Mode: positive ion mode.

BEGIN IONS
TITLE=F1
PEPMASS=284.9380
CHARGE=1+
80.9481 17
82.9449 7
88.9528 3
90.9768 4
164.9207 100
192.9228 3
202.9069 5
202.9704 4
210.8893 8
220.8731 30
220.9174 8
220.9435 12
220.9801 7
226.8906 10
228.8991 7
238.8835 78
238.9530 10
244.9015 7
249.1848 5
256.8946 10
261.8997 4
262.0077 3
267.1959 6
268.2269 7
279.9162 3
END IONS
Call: Reads as inorganic or metal-containing ion.

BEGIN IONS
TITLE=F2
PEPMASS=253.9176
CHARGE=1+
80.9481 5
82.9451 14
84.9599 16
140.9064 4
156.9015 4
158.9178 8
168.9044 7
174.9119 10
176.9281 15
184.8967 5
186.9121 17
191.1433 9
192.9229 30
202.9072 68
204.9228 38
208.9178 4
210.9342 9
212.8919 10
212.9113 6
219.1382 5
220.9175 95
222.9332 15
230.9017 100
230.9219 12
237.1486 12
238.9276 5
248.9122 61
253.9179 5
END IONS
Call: Reads as inorganic or metal-containing ion.

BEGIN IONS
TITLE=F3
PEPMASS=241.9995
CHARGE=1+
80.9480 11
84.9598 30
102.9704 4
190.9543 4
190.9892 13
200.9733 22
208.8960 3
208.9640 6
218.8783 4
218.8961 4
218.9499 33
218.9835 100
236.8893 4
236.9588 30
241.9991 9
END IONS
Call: Reads as inorganic or metal-containing ion.

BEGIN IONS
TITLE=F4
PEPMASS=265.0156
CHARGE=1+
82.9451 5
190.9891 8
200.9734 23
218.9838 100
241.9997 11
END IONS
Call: Reads as metal adduct ion.

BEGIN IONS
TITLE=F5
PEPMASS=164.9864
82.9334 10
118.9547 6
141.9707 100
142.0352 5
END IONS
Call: Reads as inorganic or metal-containing ion.

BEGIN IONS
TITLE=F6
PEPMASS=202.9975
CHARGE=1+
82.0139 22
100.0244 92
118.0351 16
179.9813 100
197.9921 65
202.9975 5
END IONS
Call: Probably not a sample metabolite as such: magnesium adduct ion, MgC4H7N2O4S+.

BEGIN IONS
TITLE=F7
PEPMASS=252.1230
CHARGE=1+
80.9480 20
178.0496 3
196.0609 73 C9H10NO4+ (loss of C4H8)
204.9401 7
205.9413 12
210.9139 13
224.0918 84 C11H14NO4+ (loss of C2H4)
228.9235 33
228.9580 9
252.1231 100 C13H18NO4+ precursor
END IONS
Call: Ion C13H18NO4+, likely [M+H]+ of C13H17NO4; structure open. Likely class: Pyridines and derivatives.
Chance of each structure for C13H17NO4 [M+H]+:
CCOC(=O)c1cc(C(=O)OCC)c(C)nc1C 45%
diethyl 2-ethylpyridine-3,5-dicarboxylate, CCOC(=O)c1cnc(CC)c(C(=O)OCC)c1 9%
none of these 46%

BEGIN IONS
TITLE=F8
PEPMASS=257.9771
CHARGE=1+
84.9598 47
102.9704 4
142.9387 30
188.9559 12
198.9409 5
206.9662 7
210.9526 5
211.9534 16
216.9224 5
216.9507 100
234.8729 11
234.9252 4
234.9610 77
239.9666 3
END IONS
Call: Reads as inorganic or metal-containing ion.

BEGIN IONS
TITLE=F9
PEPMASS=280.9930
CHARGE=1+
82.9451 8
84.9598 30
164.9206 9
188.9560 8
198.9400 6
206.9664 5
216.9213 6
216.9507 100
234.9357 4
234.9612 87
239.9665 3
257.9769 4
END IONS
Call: Reads as inorganic or metal-containing ion.

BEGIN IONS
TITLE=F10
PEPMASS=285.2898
80.9480 6
164.9206 24
220.8731 7
220.9436 4
226.8904 3
238.8834 19
240.2321 100 C15H30NO+ (loss of C2H7N)
285.2900 59 C17H37N2O+ precursor
END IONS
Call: [M+H]+ of C17H36N2O; a weak lead is N-[3-(Dimethylamino)propyl]dodecanamide, CCCCCCCCCCCC(=O)NCCCN(C)C or something close to it.
Chance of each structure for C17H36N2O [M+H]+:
N-[3-(Dimethylamino)propyl]dodecanamide, CCCCCCCCCCCC(=O)NCCCN(C)C 58%
none of these 42%

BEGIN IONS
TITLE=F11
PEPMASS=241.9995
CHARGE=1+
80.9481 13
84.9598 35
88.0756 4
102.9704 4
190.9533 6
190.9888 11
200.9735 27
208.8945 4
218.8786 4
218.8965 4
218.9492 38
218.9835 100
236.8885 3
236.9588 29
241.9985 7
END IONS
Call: Reads as inorganic or metal-containing ion.

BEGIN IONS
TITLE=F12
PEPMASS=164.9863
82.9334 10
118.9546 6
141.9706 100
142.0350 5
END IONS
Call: Reads as inorganic or metal-containing ion.

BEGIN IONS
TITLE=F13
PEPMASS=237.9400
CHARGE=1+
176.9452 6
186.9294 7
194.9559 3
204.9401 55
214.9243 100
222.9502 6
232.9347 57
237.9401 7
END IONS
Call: Reads as inorganic or metal-containing ion.

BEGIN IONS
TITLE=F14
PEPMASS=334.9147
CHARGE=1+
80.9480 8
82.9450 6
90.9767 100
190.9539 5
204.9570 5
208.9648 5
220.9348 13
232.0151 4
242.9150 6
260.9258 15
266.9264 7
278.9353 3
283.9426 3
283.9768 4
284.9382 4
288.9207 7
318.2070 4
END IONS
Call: Reads as inorganic or metal-containing ion.

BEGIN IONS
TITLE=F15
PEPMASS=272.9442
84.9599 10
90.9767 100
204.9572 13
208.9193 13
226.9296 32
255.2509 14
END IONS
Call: Reads as inorganic or metal-containing ion.

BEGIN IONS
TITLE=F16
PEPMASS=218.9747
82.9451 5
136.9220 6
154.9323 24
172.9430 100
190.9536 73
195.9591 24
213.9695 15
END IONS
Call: Reads as inorganic or metal-containing ion.

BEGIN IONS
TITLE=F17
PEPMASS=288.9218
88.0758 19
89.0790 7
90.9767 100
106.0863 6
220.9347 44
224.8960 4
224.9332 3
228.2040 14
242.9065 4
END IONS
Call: Reads as inorganic or metal-containing ion. This scan alone may not settle the call.

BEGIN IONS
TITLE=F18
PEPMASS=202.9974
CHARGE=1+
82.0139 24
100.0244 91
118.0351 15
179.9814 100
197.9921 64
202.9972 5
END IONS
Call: Probably not a sample metabolite as such: magnesium adduct ion, MgC4H7N2O4S+.

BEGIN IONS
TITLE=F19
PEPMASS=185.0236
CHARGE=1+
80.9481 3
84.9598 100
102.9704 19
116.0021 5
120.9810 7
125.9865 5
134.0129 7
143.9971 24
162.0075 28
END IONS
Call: Probably not a sample metabolite as such: calcium adduct ion, CaC5H9N2O3+.

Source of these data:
MS platform: Q Exactive
Preparation in this study: Sponge extracts analyzed on a Q Exactive in positive ESI mode, with or without post-column metal infusion.
Material: sponge extract
Method: positive mode, V/Ca/Mg infusion
Title: 06102022 QE pos-mode
MassIVE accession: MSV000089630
